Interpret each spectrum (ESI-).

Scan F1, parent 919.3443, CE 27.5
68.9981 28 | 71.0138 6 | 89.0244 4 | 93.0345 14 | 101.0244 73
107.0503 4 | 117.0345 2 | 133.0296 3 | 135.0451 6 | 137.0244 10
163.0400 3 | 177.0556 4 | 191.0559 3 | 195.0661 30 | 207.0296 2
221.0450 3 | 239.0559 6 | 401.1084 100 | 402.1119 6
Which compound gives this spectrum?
Small ions: 137.0244 C7H5O3-, 101.0244 C4H5O3-, 93.0345 C6H5O-, 71.0138 C3H3O2-. No confident formula. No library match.

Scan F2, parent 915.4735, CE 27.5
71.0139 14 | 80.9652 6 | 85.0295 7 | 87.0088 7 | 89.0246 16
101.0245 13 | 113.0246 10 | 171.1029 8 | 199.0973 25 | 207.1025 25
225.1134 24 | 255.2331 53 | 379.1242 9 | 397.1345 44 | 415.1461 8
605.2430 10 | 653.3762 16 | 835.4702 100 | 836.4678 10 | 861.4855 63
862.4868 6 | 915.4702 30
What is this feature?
Small ions: 171.1029 C9H15O3-, 113.0246 C5H5O3-, 101.0245 C4H5O3-, 89.0246 C3H5O3-, 87.0088 C3H3O3-, 85.0295 C4H5O2-, 71.0139 C3H3O2-. Commonly read as 89.0246 (lactate), though other structures fit. No confident formula. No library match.

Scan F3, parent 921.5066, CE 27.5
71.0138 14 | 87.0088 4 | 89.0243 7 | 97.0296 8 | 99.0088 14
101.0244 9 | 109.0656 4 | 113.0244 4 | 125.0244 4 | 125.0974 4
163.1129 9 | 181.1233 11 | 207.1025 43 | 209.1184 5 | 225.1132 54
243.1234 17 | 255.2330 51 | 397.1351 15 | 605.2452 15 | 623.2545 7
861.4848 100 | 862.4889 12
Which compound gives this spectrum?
Ion formula probably C45H77O19-. Estimated probability 0.59.
Assigned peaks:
m/z 861.4848 C43H73O17-
m/z 605.2452 C27H41O15-
m/z 397.1351 C15H25O12-
m/z 255.2330 C16H31O2-
m/z 243.1234 C12H19O5-
m/z 225.1132 C12H17O4-
m/z 209.1184 C12H17O3-
m/z 207.1025 C12H15O3-
m/z 181.1233 C11H17O2-
m/z 163.1129 C11H15O-
m/z 125.0244 C6H5O3-
m/z 113.0244 C5H5O3-
m/z 109.0656 C7H9O-
m/z 101.0244 C4H5O3-
m/z 99.0088 C4H3O3-
m/z 97.0296 C5H5O2-
m/z 89.0243 C3H5O3-
m/z 87.0088 C3H3O3-
m/z 71.0138 C3H3O2-

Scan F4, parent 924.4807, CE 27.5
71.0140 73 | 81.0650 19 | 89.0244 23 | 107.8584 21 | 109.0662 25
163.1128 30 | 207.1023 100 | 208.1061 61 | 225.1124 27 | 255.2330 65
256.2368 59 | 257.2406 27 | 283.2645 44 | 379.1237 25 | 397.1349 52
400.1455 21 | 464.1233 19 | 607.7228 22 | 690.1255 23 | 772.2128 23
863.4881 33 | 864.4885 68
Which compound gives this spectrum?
Small ions: 163.1128 C11H15O-, 109.0662 C7H9O-, 89.0244 C3H5O3-, 71.0140 C3H3O2-. Commonly read as 89.0244 (lactate), though other structures fit. No confident formula. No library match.

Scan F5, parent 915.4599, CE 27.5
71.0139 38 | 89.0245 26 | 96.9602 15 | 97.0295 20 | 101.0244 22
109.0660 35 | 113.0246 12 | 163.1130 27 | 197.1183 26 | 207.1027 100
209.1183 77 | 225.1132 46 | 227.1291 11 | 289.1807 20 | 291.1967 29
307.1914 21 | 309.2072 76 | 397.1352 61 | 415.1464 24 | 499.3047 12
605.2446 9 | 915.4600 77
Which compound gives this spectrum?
Ion formula probably C45H71O19-. Estimated probability 0.59.
Assigned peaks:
m/z 915.4600 precursor
m/z 605.2446 C27H41O15-
m/z 415.1464 C15H27O13-
m/z 397.1352 C15H25O12-
m/z 309.2072 C18H29O4-
m/z 307.1914 C18H27O4-
m/z 291.1967 C18H27O3-
m/z 289.1807 C18H25O3-
m/z 227.1291 C12H19O4-
m/z 225.1132 C12H17O4-
m/z 209.1183 C12H17O3-
m/z 207.1027 C12H15O3-
m/z 197.1183 C11H17O3-
m/z 163.1130 C11H15O-
m/z 113.0246 C5H5O3-
m/z 109.0660 C7H9O-
m/z 101.0244 C4H5O3-
m/z 97.0295 C5H5O2-
m/z 89.0245 C3H5O3-
m/z 71.0139 C3H3O2-

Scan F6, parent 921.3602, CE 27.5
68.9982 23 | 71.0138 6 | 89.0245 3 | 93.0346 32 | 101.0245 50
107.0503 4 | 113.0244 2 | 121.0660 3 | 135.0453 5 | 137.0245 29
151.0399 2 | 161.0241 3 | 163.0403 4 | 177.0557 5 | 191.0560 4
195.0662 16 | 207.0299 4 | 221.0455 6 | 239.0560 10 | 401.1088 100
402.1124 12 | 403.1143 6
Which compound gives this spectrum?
Small ions: 101.0245 C4H5O3-, 93.0346 C6H5O-, 71.0138 C3H3O2-. Commonly read as 93.0346 (phenolate), though other structures fit. No confident formula. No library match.

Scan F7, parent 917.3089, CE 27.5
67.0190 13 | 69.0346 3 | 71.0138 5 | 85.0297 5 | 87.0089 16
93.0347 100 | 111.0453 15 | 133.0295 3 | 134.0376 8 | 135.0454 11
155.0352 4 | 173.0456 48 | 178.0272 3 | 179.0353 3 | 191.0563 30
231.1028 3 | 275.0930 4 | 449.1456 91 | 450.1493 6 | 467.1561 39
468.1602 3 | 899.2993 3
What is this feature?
Small ions: 111.0453 C6H7O2-, 93.0347 C6H5O-, 87.0089 C3H3O3-, 71.0138 C3H3O2-, 67.0190 C4H3O-. Commonly read as 93.0347 (phenolate), though other structures fit. No confident formula. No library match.

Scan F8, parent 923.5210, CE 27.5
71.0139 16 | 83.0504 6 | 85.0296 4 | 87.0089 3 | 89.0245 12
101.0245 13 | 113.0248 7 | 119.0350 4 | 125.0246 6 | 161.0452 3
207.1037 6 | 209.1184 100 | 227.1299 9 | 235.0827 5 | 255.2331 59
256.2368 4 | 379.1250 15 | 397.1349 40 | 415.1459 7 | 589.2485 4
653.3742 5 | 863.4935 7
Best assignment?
Small ions: 125.0246 C6H5O3-, 113.0248 C5H5O3-, 101.0245 C4H5O3-, 89.0245 C3H5O3-, 83.0504 C5H7O-, 71.0139 C3H3O2-. No confident formula. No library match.

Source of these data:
Species named by the depositors: Gardenia jasminoides
Acquired on: Q Exactive
Data set: Reference metabolome of Gardenia jasminoides, several tissues, redundant spectra removed
